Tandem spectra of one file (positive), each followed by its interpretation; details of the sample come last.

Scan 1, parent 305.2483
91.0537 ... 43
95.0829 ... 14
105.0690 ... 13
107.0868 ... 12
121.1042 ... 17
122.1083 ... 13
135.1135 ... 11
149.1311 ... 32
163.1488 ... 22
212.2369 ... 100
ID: Ion formula C20H33O2+; adduct and structure open. Eluted at 438 s.

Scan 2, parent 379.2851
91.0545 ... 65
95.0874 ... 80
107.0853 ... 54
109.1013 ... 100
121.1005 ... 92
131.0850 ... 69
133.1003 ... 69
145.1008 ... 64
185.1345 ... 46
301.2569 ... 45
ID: Ion formula C23H39O4+; adduct and structure open. Eluted at 446 s.

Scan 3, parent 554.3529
126.0208 ... 13
151.0750 ... 100 [C9H11O2+]
152.0778 ... 15
165.0906 ... 5 [C10H13O2+]
175.1141 ... 6
189.1251 ... 8
191.1075 ... 42 [C12H15O2+]
192.1118 ... 6
205.1234 ... 9 [C13H17O2+]
404.2802 ... 6 [C24H38NO4+]
ID: Ion formula C30H52NO6S+; adduct and structure open. Class: Prenol lipids. A better scan would help confirm this. Eluted at 461 s.

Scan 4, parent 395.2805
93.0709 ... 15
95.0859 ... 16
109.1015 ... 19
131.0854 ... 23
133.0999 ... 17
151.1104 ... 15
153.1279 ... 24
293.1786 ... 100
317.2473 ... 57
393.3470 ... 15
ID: Tentative composition C23H39O5+. Eluted at 471 s.

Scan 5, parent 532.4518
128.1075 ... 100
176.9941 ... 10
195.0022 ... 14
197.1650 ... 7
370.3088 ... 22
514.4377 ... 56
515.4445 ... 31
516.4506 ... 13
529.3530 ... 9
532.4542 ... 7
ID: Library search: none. Candidate ion formulas, none certain: C30H63NO4P+, score 0.12. Small ions: 128.1075 C7H14NO+. Eluted at 461 s.

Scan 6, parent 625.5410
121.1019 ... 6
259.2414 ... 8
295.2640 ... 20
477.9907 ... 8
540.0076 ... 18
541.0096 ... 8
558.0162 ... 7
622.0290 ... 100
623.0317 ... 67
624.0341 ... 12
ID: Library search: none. Formula: undetermined. Small ions: 121.1019 C9H13+. Eluted at 470 s.

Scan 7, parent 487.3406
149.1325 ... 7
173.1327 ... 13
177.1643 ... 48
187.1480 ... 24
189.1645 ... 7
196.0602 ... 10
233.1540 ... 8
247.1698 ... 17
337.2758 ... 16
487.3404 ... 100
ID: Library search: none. Formula: undetermined. Small ions: 173.1327 C13H17+, 149.1325 C11H17+. Eluted at 438 s.

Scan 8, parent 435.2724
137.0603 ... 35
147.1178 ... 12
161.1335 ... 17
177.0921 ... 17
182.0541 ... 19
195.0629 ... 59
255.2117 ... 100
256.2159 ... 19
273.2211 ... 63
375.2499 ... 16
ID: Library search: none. Formula: undetermined. Losses from the precursor: C2H4O2 to 375.2499. Small ions: 137.0603 C8H9O2+. Eluted at 458 s.

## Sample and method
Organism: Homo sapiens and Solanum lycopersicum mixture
Mass spectrometer: maXis
Study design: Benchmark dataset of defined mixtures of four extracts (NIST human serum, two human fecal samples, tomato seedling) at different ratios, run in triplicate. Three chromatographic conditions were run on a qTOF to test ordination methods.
Sample metadata: serum percent: 0; material: mixture of human serum (NIST SRM 1950), human fecal extracts and tomato seedling extract; extract: 70/30 methanol/water, SPE Oasis HLB
Project: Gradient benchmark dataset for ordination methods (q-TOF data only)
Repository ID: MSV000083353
